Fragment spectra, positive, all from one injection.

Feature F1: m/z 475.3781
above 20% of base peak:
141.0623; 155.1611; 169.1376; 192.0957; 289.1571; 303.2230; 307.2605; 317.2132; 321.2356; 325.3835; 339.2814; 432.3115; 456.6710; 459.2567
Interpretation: Ion formula probably C30H51O4+. This scan alone may not settle the call. Retention 47.2 min.

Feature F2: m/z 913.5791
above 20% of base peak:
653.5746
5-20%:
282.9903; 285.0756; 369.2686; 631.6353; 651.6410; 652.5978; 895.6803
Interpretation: Ion formula probably C49H86O13P+. This scan alone may not settle the call. Retention 47.2 min.

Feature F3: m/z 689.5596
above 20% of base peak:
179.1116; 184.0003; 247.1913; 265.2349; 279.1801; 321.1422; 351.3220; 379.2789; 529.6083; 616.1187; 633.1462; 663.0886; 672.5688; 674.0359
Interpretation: Reads as inorganic or metal-containing ion. This scan alone may not settle the call. Confidence 0.78. Retention 47.3 min.

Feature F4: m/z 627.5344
above 20% of base peak:
91.0543 [C7H7+]; 93.0699 [C7H9+]; 95.0855 [C7H11+]; 109.1011 [C8H13+]; 119.0855 [C9H11+]; 133.1011 [C10H13+]; 341.3046 [C21H41O3+]; 627.5329 [C41H71O4+ precursor]
5-20%:
97.1013 [C7H13+]; 105.0698 [C8H9+]; 123.1167 [C9H15+]; 131.0854 [C10H11+]; 147.1167 [C11H15+]; 203.1790 [C15H23+]
Interpretation: Ion formula probably C41H71O4+. Retention 47.5 min.

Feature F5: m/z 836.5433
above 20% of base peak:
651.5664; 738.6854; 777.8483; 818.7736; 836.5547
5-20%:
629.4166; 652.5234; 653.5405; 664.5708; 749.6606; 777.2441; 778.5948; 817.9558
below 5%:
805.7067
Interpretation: Composition C46H79NO10P+; not identified further. This scan alone may not settle the call. Retention 47.6 min.

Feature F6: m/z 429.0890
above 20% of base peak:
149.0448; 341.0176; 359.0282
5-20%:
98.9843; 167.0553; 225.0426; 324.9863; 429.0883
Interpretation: Reads as siloxane background ion. Confidence 0.95. Retention 47.7 min.

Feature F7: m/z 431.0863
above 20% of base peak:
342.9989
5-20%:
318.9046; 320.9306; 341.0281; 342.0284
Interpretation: Reads as inorganic or metal-containing ion. This scan alone may not settle the call. Confidence 0.74. Retention 47.8 min.

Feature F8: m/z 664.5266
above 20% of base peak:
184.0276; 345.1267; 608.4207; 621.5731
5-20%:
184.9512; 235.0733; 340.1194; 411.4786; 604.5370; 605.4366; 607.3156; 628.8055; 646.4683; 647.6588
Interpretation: Ion formula probably C36H75NO7P+. This scan alone may not settle the call. Retention 47.8 min.

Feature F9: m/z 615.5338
above 20% of base peak:
93.0699 [C7H9+]; 95.0856 [C7H11+]; 107.0856 [C8H11+]; 109.1011 [C8H13+]; 121.1011 [C9H13+]; 135.1166 [C10H15+]; 327.2898 [C20H39O3+]; 341.3046 [C21H41O3+]; 615.5347 [C40H71O4+ precursor]
5-20%:
97.1012 [C7H13+]; 123.1167 [C9H15+]; 131.0853 [C10H11+]; 159.1163 [C12H15+]; 191.1789 [C14H23+]
Interpretation: Ion formula probably C40H71O4+. Confidence 0.87. Retention 47.8 min.

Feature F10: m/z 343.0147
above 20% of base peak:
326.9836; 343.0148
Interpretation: Ranked ion formulas (unconfirmed): C13H12ClN2O5S+ 0.46. Retention 47.9 min.

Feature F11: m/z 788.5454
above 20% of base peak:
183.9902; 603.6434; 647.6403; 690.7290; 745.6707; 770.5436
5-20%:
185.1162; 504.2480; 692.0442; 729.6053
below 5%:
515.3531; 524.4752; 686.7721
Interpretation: Ion formula probably C42H79NO10P+. This scan alone may not settle the call. Retention 47.9 min.

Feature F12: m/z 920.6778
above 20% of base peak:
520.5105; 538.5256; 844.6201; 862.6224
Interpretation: Ion formula probably C48H94N3O13+. This scan alone may not settle the call. Retention 48.0 min.

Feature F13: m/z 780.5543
above 20% of base peak:
183.9997 [C3H7NO6P+]; 721.6404
5-20%:
395.2100; 597.5510; 644.6370; 722.4739 [C40H69NO8P+]; 762.4972
below 5%:
524.3639; 682.7510; 728.4911; 737.8236
Interpretation: Probably PC 36:5, C44H78NO8P, as [M+H]+. Confidence 0.74. Retention 48.0 min.

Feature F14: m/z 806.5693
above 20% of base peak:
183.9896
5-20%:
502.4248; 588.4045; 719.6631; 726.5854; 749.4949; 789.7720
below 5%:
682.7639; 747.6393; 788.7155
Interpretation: Ion formula probably C46H81NO8P+. Much of the strong signal is not assigned to this ion. Retention 48.0 min.

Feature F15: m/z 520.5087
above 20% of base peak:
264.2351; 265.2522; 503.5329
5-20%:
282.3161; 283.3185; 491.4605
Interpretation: Ion formula probably C34H66NO2+. Much of the strong signal is not assigned to this ion. Retention 48.1 min.

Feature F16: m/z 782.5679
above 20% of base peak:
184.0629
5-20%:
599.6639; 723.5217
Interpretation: Ion formula probably C44H81NO8P+. Much of the strong signal is not assigned to this ion. Retention 48.4 min.

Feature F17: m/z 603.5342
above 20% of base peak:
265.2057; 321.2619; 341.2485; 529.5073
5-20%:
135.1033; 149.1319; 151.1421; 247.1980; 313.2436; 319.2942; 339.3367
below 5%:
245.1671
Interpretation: Composition C39H71O4+; not identified further. This scan alone may not settle the call. Retention 48.5 min.

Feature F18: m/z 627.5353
above 20% of base peak:
91.0543 [C7H7+]; 95.0856 [C7H11+]; 105.0699 [C8H9+]; 109.1012 [C8H13+]; 119.0855 [C9H11+]; 133.1010 [C10H13+]; 203.1790 [C15H23+]; 341.3047 [C21H41O3+]
5-20%:
93.0699 [C7H9+]; 121.1012 [C9H13+]; 131.0855 [C10H11+]; 264.2679; 265.2709; 627.5312 [C41H71O4+ precursor]
Interpretation: Ion formula probably C41H71O4+. Retention 48.7 min.

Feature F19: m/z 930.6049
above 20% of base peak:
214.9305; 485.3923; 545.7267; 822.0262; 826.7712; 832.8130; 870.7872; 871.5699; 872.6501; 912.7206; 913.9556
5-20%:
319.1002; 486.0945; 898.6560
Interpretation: Ion formula probably C49H89NO13P+. This ion alone may not settle the call. Retention 48.9 min.

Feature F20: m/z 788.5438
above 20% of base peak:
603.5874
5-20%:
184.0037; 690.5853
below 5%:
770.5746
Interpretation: Ion formula probably C42H79NO10P+. Class: Glycerophospholipids. Confidence 0.82. Retention 48.9 min.

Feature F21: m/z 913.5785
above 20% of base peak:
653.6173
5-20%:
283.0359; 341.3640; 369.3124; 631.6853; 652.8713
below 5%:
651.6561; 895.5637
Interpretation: Ion formula probably C49H86O13P+. This scan alone may not settle the call. Retention 48.9 min.

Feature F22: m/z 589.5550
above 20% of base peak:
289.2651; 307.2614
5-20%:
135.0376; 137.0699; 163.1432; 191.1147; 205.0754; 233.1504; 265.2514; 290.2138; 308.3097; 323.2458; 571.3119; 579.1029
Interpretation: Ion formula probably C39H73O3+. Retention 49.0 min.

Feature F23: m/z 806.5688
above 20% of base peak:
184.1012; 623.5306; 708.5120 [C44H71NO4P+]; 719.4979 [C42H72O7P+]; 747.6266
5-20%:
292.2805; 371.3428; 385.2220; 437.9602; 524.2958; 748.3839; 774.5427 [C45H77NO7P+]; 788.8718; 789.6970
Interpretation: Ion formula probably C46H81NO8P+. This scan alone may not settle the call. Confidence 0.70. Retention 49.1 min.

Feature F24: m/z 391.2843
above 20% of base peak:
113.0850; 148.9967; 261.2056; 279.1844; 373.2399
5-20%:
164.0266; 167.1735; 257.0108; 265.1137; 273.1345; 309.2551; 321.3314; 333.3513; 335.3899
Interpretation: Ion formula probably C24H39O4+. This scan alone may not settle the call. Much of the strong signal is not assigned to this ion. Retention 49.4 min.

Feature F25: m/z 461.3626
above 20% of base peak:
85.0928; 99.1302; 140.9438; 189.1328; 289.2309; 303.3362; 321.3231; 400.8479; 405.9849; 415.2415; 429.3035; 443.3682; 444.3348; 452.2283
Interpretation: Ion formula probably C29H49O4+. This scan alone may not settle the call. Much of the strong signal is not assigned to this ion. Retention 49.6 min.

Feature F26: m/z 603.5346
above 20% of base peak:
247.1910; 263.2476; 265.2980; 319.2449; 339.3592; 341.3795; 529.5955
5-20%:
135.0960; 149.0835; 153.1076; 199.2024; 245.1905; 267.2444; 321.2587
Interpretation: Ion formula probably C39H71O4+. Retention 49.6 min.

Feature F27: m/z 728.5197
above 20% of base peak:
146.9818 [C2H5NaO4P+]; 523.4723 [C33H63O4+]; 545.4534 [C33H62NaO4+]; 669.4452 [C35H67NaO8P+]; 728.5192 [C38H76NNaO8P+ precursor]
5-20%:
184.0732; 544.4971; 668.4891
Interpretation: Likely formula C38H76NO8P ([M+Na]+, ion C38H76NNaO8P+). Class: Glycerophospholipids. Confidence 0.90. Retention 49.6 min.

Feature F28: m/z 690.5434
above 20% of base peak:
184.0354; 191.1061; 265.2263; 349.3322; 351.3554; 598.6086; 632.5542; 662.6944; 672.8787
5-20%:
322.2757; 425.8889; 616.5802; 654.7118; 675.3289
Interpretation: Ion formula probably C38H77NO7P+. This scan alone may not settle the call. Retention 49.7 min.

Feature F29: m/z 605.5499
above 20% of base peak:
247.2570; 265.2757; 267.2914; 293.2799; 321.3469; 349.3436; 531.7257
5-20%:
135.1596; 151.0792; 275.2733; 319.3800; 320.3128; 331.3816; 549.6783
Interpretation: Ion formula probably C39H73O4+. Retention 49.8 min.

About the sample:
Species: Homo sapiens
Acquired on: LTQ Orbitrap Velos
Sample metadata: method: lipidomics LC-MS/MS, positive mode, C18 column, LTQ Orbitrap Velos; extract: MPLEx chloroform/methanol, organic phase (lipids); time: 0 h; strain: Calu-3; material: cultured lung cells, lipid extract; treatment: mock infection
Title: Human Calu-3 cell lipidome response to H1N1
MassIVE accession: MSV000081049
